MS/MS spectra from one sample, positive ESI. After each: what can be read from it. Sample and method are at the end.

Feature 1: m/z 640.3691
87.0441[5] [C4H7O2+] 89.0597[17] [C4H9O2+] 113.0596[100] [C6H9O2+] 121.0647[6] [C8H9O+] 131.0702[8] [C6H11O3+] 133.0858[12] [C6H13O3+] 135.0803[28] [C9H11O+] 147.0804[7] [C10H11O+] 161.0961[17] [C11H13O+] 175.0965[4] [C8H15O4+] 179.1066[5] [C11H15O2+] 189.0909[5] [C12H13O2+] 205.1223[6] [C13H17O2+] 219.1226[4] [C10H19O5+] 223.1329[24] [C13H19O3+] 229.1221[5] [C15H17O2+] 267.1588[30] [C15H23O4+] 311.1847[16] [C17H27O5+] 335.1848[4] [C19H27O5+] 353.1957[5] [C19H29O6+] 379.2114[4] [C21H31O6+] 397.2220[4]
Annotation: Ion formula probably C33H54NO11+. The call may need more than this one scan. Eluted at 254 s.

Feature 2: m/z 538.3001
89.0598[4] 101.0597[14] [C5H9O2+] 113.0597[65] [C6H9O2+] 121.0648[2] 123.0441[3] 133.0648[2] 133.0860[2] 135.0804[6] [C9H11O+] 145.0860[43] [C7H13O3+] 151.0754[100] [C9H11O2+] 159.0806[7] [C11H11O+] 161.0961[5] [C11H13O+] 177.0911[21] [C11H13O2+] 189.0911[2] 219.1018[4] 223.1330[4] [C13H19O3+] 271.1325[4] [C17H19O3+] 315.1586[6] [C19H23O4+] 339.1795[3] 411.2379[4] [C22H35O7+] 471.2379[10] [C27H35O7+ (CH9NO2 lost)]
Annotation: Ion C28H44NO9+, likely [M+NH4]+ of C28H40O9; structure open. Eluted at 260 s.
Possible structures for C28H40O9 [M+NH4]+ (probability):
- Glaucoside A, COC1CC(OC2CC3=CCC4C(=O)OC5COC6(C)OC=C(CCC4C3(C)CC2O)C56)OC(C)C1O: 10%
- Withaperuvin, CC1=C(C)C(=O)OC(C(C)(O)C2(O)CCC3(O)C4CC(O)C5(O)C(O)C=CC(=O)C5(C)C4CCC32C)C1: 6%
- Paniculatumoside b, COC1CC(OC2CCC3(C)C(=CCC4C(=O)OC5COC6(C)OC(O)C(=CCC43)C56)C2)OC(C)C1O: 5%
- something else: 79%

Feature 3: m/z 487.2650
88.0394[18] [C3H6NO2+] 97.0649[19] [C6H9O+] 113.0597[100] [C6H9O2+] 129.0547[2] 140.1434[7] [C9H18N+] 142.1592[5] [C9H20N+] 168.1383[4] 169.0860[10] [C9H13O3+] 183.1493[3] 187.0966[21] [C9H15O4+] 212.1645[8] [C12H22NO2+] 215.0919[2] 229.1913[10] [C12H25N2O2+] 255.1704[97] [C13H23N2O3+] 259.1176[10] [C12H19O6+] 273.1807[7] [C13H25N2O4+] 317.2072[8] [C15H29N2O5+] 357.2023[12] [C17H29N2O6+] 469.2560[3] 487.2656[28] [C23H39N2O9+ (precursor)]
Annotation: Ion formula probably C23H39N2O9+. Eluted at 248 s.

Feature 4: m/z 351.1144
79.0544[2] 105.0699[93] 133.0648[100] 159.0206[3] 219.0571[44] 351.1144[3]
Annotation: By mass alone: 105.0699 C8H9+. Candidate ion formulas, none certain: C22H20ClO2+ 0.23; C21H20O3P+ 0.14. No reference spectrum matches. Eluted at 256 s.

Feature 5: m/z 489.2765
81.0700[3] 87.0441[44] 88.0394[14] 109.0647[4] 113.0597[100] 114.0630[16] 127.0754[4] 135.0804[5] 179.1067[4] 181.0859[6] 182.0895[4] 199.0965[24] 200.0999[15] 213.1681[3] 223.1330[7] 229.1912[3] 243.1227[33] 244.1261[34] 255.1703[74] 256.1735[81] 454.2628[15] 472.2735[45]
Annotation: By mass alone: 88.0394 C3H6NO2+, 87.0441 C4H7O2+. Formula: undetermined. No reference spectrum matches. Eluted at 262 s.

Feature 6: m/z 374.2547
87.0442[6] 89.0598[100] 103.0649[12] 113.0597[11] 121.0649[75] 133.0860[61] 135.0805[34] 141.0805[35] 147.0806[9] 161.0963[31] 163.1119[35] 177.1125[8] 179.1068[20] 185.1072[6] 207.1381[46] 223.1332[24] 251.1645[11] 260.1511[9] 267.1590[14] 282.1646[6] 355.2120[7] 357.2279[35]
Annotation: Mass differences fit NH3 to 357.2279. By mass alone: 163.1119 C11H15O+, 135.0805 C9H11O+, 133.0860 C6H13O3+, 121.0649 C8H9O+, 89.0598 C4H9O2+, 87.0442 C4H7O2+. Possible markers: 133.0860 (polyethylene glycol unit), 89.0598 (polyethylene glycol unit). Candidate ion formulas, none certain: C19H36NO6+ 0.29. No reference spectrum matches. Eluted at 241 s.

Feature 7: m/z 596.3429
87.0441[5] [C4H7O2+] 89.0597[15] [C4H9O2+] 107.0490[3] 113.0596[100] [C6H9O2+] 121.0647[6] [C8H9O+] 131.0702[9] [C6H11O3+] 133.0859[18] [C6H13O3+] 135.0803[54] [C9H11O+] 147.0804[10] [C10H11O+] 161.0961[17] [C11H13O+] 175.0965[7] [C8H15O4+] 179.1066[20] [C11H15O2+] 189.0909[7] [C12H13O2+] 205.1223[5] [C13H17O2+] 219.1227[4] [C10H19O5+] 223.1329[63] [C13H19O3+] 229.1222[6] [C15H17O2+] 267.1588[54] [C15H23O4+] 335.1850[7] [C19H27O5+] 353.1959[9] [C19H29O6+] 379.2112[3] 561.3056[3]
Annotation: Ion formula probably C31H50NO10+. Eluted at 253 s.

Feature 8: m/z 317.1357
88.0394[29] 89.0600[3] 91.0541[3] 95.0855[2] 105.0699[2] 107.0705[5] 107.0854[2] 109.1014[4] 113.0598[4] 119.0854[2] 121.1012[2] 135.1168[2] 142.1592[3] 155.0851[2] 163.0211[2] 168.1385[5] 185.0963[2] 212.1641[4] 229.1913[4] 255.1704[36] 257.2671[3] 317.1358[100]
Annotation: Ion formula probably C16H22NaO5+. Another ion of the same compound would help confirm this. Eluted at 266 s.

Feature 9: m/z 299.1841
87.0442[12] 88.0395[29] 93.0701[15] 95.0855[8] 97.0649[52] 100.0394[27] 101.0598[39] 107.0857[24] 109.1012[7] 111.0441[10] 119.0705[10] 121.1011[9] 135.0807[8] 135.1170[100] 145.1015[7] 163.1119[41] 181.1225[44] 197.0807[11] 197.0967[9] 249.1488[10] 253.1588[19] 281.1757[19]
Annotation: By mass alone: 163.1119 C11H15O+, 145.1015 C11H13+, 135.1170 C10H15+, 135.0807 C9H11O+, 121.1011 C9H13+, 119.0705 C5H11O3+, 111.0441 C6H7O2+, 109.1012 C8H13+, 107.0857 C8H11+, 101.0598 C5H9O2+, 97.0649 C6H9O+, 95.0855 C7H11+, 93.0701 C7H9+, 88.0395 C3H6NO2+, 87.0442 C4H7O2+. Formula: undetermined. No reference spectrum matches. Eluted at 243 s.

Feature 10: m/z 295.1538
81.0702[6] [C6H9+] 83.0857[4] [C6H11+] 89.0598[35] [C4H9O2+] 93.0700[5] [C7H9+] 105.0700[4] [C8H9+] 107.0855[4] 109.1012[4] [C8H13+] 113.0598[62] [C6H9O2+] 121.0285[8] [C7H5O2+] 121.0648[7] [C8H9O+] 133.0649[9] [C9H9O+] 133.0860[13] [C6H13O3+] 135.0806[6] [C9H11O+] 145.0649[17] [C10H9O+] 149.0231[4] 149.1326[4] 161.0961[12] [C11H13O+] 163.0755[10] [C10H11O2+] 171.0813[5] 189.0911[100] [C12H13O2+] 277.2160[10] 295.1539[9] [C16H23O5+ (precursor)]
Annotation: Ion C16H23O5+, likely [M+H]+ of C16H22O5; structure open. Eluted at 251 s.

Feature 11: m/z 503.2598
87.0442[3] 88.0394[7] [C3H6NO2+] 102.0549[2] 113.0598[16] [C6H9O2+] 129.0547[100] [C6H9O3+] 168.1385[7] [C10H18NO+] 185.1650[14] [C10H21N2O+] 212.1643[3] 231.2071[5] [C12H27N2O2+] 243.1225[3] 247.2017[3] 255.1705[40] [C13H23N2O3+] 273.1812[3] 357.2027[2] 395.3020[8] 401.2281[7] [C19H33N2O7+] 441.3441[4]
Annotation: Ion formula probably C23H39N2O10+. Eluted at 245 s.

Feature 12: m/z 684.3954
87.0441[5] [C4H7O2+] 89.0598[13] [C4H9O2+] 113.0597[100] [C6H9O2+] 121.0648[5] [C8H9O+] 131.0703[7] [C6H11O3+] 133.0648[3] 133.0859[9] [C6H13O3+] 135.0804[18] [C9H11O+] 147.0805[6] [C10H11O+] 161.0962[15] [C11H13O+] 175.0967[4] [C8H15O4+] 179.1067[4] 187.1118[3] 189.0910[3] 205.1224[6] [C13H17O2+] 219.1228[4] [C10H19O5+] 223.1330[12] [C13H19O3+] 229.1225[3] 267.1589[18] [C15H23O4+] 311.1849[13] [C17H27O5+] 379.2116[4] [C21H31O6+] 397.2220[3]
Annotation: Ion formula probably C35H58NO12+. Eluted at 255 s.
Possible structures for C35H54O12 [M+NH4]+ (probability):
- Glucoevatromonoside, CC1OC(OC2CCC3(C)C(CCC4C3CCC3(C)C(C5=CC(=O)OC5)CCC43O)C2)CC(O)C1OC1OC(CO)C(O)C(O)C1O: 11%
- Uzarigenin-glucoside-canaroside, CC1OC(OC2C(OC3CCC4(C)C(CCC5C4CCC4(C)C(C6=CC(=O)OC6)CCC54O)C3)OC(CO)C(O)C2O)CC(O)C1O: 10%
- something else: 79%

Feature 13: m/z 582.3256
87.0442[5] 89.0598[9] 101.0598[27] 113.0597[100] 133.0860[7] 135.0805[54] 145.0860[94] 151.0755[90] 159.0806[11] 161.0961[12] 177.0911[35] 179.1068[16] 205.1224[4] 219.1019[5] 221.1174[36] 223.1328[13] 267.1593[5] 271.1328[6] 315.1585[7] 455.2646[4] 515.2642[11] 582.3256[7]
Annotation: By mass alone: 145.0860 C7H13O3+, 133.0860 C6H13O3+, 113.0597 C6H9O2+, 101.0598 C5H9O2+, 89.0598 C4H9O2+. Candidate ion formulas, none certain: C30H48NO10+ 0.35. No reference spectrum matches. Eluted at 261 s.

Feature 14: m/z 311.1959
113.0598[100] [C6H9O2+] 131.0703[2] 209.1174[22] [C12H17O3+] 225.1601[6] [C12H21N2O2+ (C4H6O2 lost)] 237.1123[15] [C13H17O4+ (C3H10N2 lost)] 255.1227[3]
Annotation: Ion formula probably C16H27N2O4+. Eluted at 249 s.

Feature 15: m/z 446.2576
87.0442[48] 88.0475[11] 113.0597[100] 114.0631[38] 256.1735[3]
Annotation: By mass alone: 113.0597 C6H9O2+, 87.0442 C4H7O2+. Formula: undetermined. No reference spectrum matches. Eluted at 261 s.

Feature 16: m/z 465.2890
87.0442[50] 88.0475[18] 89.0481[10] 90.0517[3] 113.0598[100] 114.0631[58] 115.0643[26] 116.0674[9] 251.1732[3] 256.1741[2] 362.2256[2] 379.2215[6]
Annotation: By mass alone: 113.0598 C6H9O2+, 87.0442 C4H7O2+. Formula: undetermined. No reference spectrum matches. Eluted at 261 s.

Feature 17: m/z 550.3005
87.0441[4] [C4H7O2+] 89.0597[9] [C4H9O2+] 101.0597[10] [C5H9O2+] 107.0490[8] [C7H7O+] 113.0596[81] [C6H9O2+] 121.0648[7] [C8H9O+] 129.0545[61] [C6H9O3+] 133.0648[4] 133.0858[6] [C6H13O3+] 135.0803[100] [C9H11O+] 151.0753[19] [C9H11O2+] 161.0960[27] [C11H13O+] 165.0909[5] [C10H13O2+] 173.0956[4] 179.1066[61] [C11H15O2+] 191.1065[3] 201.0908[5] [C13H13O2+] 205.1223[7] [C13H17O2+] 223.1328[65] [C13H19O3+] 267.1588[8] [C15H23O4+] 279.1587[7] [C16H23O4+] 351.1801[7] [C19H27O6+]
Annotation: Ion C29H44NO9+, likely [M+NH4]+ of C29H40O9; structure open. Eluted at 270 s.

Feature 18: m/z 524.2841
87.0442[3] 103.0391[9] [C4H7O3+] 113.0598[100] [C6H9O2+] 135.0805[22] [C9H11O+] 161.0963[3] 179.1068[5] [C11H15O2+] 223.1331[9] [C13H19O3+] 237.1123[6] [C13H17O4+] 267.1592[4] [C15H23O4+] 281.1382[15] [C15H21O5+]
Annotation: Ion formula probably C27H42NO9+. Another ion of the same compound would help confirm this. Eluted at 236 s.

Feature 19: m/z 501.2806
88.0394[7] [C3H6NO2+] 113.0597[100] [C6H9O2+] 142.1591[4] 143.0704[27] [C7H11O3+] 201.1123[2] 212.1647[4] [C12H22NO2+] 229.1912[8] [C12H25N2O2+] 255.1703[33] [C13H23N2O3+] 273.1342[2] 273.1805[4] [C13H25N2O4+] 317.2072[5] [C15H29N2O5+] 501.2802[6] [C24H41N2O9+ (precursor)]
Annotation: Ion C24H41N2O9+, likely [M+H]+ of C24H40N2O9; structure open. Class: Carboxylic acids and derivatives. Eluted at 264 s.
Possible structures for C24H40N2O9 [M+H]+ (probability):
- C=C(C)C(=O)OCCOC(=O)NCC(C)CC(C)(C)CCNC(=O)OCC(O)COC(=O)C(=C)C (in silico): 18%
- C=C(C)C(=O)OCCOC(=O)NCCC(O)C(C)(C)CC(C)CNC(=O)OCCOC(=O)C(=C)C (in silico): 3%
- something else: 79%

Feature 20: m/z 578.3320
89.0598[5] 113.0597[100] [C6H9O2+] 121.0648[5] [C8H9O+] 133.0860[5] 135.0804[20] [C9H11O+] 157.0862[3] 161.0962[18] [C11H13O+] 165.0911[5] [C10H13O2+] 179.1068[23] [C11H15O2+] 187.1118[3] 205.1224[12] [C13H17O2+] 223.1331[11] [C13H19O3+] 249.1485[3] 267.1589[7] [C15H23O4+] 291.1586[3] 317.1746[3] 335.1852[3]
Annotation: Ion C31H48NO9+, likely [M+NH4]+ of C31H44O9; structure open. Eluted at 267 s.

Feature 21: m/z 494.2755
89.0598[3] 101.0598[6] [C5H9O2+] 113.0597[34] [C6H9O2+] 117.0546[2] 123.0441[3] 133.0860[2] 135.0804[6] [C9H11O+] 145.0860[13] [C7H13O3+] 151.0754[100] [C9H11O2+] 159.0805[8] [C11H11O+] 161.0961[2] 177.0911[22] [C11H13O2+] 189.0910[4] [C12H13O2+] 251.1276[2] 271.1328[3] 295.1541[4] 315.1585[2] 335.1849[2] 339.1591[6] 367.2117[5] [C20H31O6+] 427.2115[5] [C25H31O6+ (CH9NO2 lost)] 445.2222[7] [C25H33O7+ (CH7NO lost)]
Annotation: Ion formula probably C26H40NO8+. Another ion of the same compound would help confirm this. Eluted at 263 s.

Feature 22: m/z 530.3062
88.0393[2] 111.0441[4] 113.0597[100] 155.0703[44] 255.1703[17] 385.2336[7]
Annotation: By mass alone: 155.0703 C8H11O3+. Candidate ion formulas, none certain: C25H44N3O9+ 0.25. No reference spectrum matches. Eluted at 268 s.

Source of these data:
Sample origin: Homo sapiens
Mass spectrometer: Q Exactive
Study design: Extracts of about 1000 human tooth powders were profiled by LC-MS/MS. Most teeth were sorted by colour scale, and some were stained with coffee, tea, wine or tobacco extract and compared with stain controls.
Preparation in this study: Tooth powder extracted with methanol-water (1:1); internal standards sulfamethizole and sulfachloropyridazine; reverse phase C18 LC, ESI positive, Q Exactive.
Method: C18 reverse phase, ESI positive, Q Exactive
Extract: methanol-water (1:1)
Clinical group: no disease reported
Material: tooth powder
Data set: phase2 1000 teeth
Repository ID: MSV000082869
